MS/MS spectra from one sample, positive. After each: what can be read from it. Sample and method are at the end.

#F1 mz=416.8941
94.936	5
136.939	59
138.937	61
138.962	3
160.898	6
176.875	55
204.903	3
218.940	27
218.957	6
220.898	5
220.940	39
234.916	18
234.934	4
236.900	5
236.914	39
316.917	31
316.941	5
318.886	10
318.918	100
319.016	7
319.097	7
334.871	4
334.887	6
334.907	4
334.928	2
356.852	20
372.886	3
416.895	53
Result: Likely inorganic or metal-containing ion. (p = 0.80). Retention 0.4 min.

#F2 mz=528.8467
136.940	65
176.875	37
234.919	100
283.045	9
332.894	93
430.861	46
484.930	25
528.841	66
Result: Likely inorganic or metal-containing ion. (p = 0.80). Retention 0.4 min.

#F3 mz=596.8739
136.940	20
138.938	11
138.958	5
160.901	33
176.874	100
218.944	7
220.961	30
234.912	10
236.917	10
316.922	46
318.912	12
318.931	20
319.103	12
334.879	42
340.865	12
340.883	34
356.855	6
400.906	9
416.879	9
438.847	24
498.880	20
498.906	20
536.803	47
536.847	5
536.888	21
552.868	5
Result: Likely inorganic or metal-containing ion. This scan alone may not settle the call. (p = 0.78). Retention 0.4 min.

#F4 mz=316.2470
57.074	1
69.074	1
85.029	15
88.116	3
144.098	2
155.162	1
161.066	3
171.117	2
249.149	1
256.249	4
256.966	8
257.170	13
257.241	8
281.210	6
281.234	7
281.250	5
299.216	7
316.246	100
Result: Tentative composition C17H34NO4+. Retention 0.5 min.

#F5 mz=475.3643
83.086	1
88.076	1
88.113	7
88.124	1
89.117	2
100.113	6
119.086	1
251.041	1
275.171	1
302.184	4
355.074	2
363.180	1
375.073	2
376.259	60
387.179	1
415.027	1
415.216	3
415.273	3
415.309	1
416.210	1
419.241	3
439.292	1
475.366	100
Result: Fragments with one fitting formula: 100.113 C6H14N+, 88.113 C5H14N+. Retention 0.6 min.

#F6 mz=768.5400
376.260	100
393.287	55
751.511	10	C42H67N6O6+ (NH3 lost)
768.535	23	C42H70N7O6+ (precursor)
Result: [2M+NH4]+ of C21H33N3O3; best candidate, uncertain: CC(C)(C)C(=O)Nc1cc(NC(=O)C(C)(C)C)cc(NC(=O)C(C)(C)C)c1. Likely class: Benzene and substituted derivatives. Another ion of the same compound would help confirm this. (p = 0.53). Retention 0.6 min.

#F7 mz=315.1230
77.037	1
91.052	1
98.973	2
105.032	18	C7H5O+ benzoyl
149.058	100	C9H9O2+ (piece *CCOC(=O)c1ccccc1)
255.100	2
297.120	5
315.125	11	C18H19O5+ (precursor)
Result: [M+H]+ of C18H18O5, probably Diethylene glycol dibenzoate, O=C(OCCOCCOC(=O)c1ccccc1)c1ccccc1. Likely class: Benzene and substituted derivatives. (p = 0.89). Retention 0.6 min.
Candidates for C18H18O5 [M+H]+, with the chance of each: Diethylene glycol dibenzoate, O=C(OCCOCCOC(=O)c1ccccc1)c1ccccc1: 0.89; something else: 0.11

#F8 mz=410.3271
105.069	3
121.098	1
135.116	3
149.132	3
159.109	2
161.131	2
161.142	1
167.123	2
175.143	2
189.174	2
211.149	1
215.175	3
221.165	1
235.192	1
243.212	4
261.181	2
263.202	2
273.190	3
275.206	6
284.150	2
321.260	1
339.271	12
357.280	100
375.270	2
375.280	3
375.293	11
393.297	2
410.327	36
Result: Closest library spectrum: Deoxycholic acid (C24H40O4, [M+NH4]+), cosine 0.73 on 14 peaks; too weak to name it. Candidate ion formulas, none certain: C24H44NO4+ (score 0.71, explains 44%). Retention 0.6 min.

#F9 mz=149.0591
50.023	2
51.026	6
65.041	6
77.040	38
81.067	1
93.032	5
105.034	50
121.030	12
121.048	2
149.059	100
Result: Tentative composition C9H9O2+. Possibly formed in the source. Retention 0.6 min.

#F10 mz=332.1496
77.039	2
105.033	12	C7H5O+ benzoyl
149.060	100	C9H9O2+ (piece *CCOC(=O)c1ccccc1)
315.124	14	C18H19O5+ (NH3 lost)
332.147	6	C18H22NO5+ (precursor)
Result: [M+NH4]+ of C18H18O5, probably Diethylene glycol dibenzoate, O=C(OCCOCCOC(=O)c1ccccc1)c1ccccc1. Likely class: Benzene and substituted derivatives. (p = 0.87). Retention 0.6 min.
Candidates for C18H18O5 [M+NH4]+, with the chance of each: Diethylene glycol dibenzoate, O=C(OCCOCCOC(=O)c1ccccc1)c1ccccc1: 0.87; something else: 0.13

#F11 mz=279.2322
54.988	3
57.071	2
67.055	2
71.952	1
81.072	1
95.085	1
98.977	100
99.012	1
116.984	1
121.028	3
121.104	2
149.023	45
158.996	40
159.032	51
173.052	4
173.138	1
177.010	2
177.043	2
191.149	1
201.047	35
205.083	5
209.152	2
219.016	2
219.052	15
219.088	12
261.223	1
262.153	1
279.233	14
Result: Tentative composition C18H31O2+. The call may need more than this one scan. Some main peaks are unassigned, so the spectrum may be mixed. Retention 0.7 min.

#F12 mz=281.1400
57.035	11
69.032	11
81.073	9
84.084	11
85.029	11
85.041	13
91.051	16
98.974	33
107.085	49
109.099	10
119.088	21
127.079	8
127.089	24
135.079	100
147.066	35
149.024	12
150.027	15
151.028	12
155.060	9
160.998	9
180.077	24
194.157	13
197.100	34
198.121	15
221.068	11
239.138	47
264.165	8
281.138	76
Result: Tentative composition C15H21O5+. Retention 0.7 min.

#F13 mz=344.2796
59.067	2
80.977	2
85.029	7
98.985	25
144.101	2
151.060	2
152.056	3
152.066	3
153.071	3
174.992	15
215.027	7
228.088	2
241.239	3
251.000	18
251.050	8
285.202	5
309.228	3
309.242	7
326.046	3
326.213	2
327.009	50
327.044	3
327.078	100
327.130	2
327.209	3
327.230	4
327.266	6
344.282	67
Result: Tentative composition C19H38NO4+. Some main peaks are unassigned, so the spectrum may be mixed. Retention 0.7 min.

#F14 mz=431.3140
109.107	2
133.102	4	C10H13+
145.100	2	C11H13+
149.093	2
169.098	2
173.131	1
177.130	4
179.169	1
191.146	1
199.147	2	C15H19+
201.133	3
201.166	2
215.145	1
225.161	3
253.195	2	C19H25+
269.182	2
310.912	3
311.009	2
311.193	2
311.210	2
349.299	3
367.304	9
371.212	1
395.297	37	C27H39O2+ (2 H2O lost)
413.289	3
413.308	15
413.334	2
431.318	100	C27H43O4+ (precursor)
Result: Tentative composition C27H43O4+. (p = 0.76). Retention 0.7 min.

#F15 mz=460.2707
69.038	1
91.056	1
107.084	3	C8H11+
119.085	35	C9H11+
129.055	1
133.063	1
135.078	13
145.102	1
181.118	1
279.127	1
281.139	4	C15H21O5+
288.125	1
295.115	1
340.110	1
363.317	1
387.187	1
397.191	1
400.056	1
415.214	52	C24H31O6+ (C2H7N lost)
443.288	1
443.368	1
460.270	100	C26H38NO6+ (precursor)
Result: Tentative composition C26H38NO6+. (p = 0.59). Retention 0.7 min.

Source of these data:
Sample origin: Homo sapiens
Run details: material: plasma
Project: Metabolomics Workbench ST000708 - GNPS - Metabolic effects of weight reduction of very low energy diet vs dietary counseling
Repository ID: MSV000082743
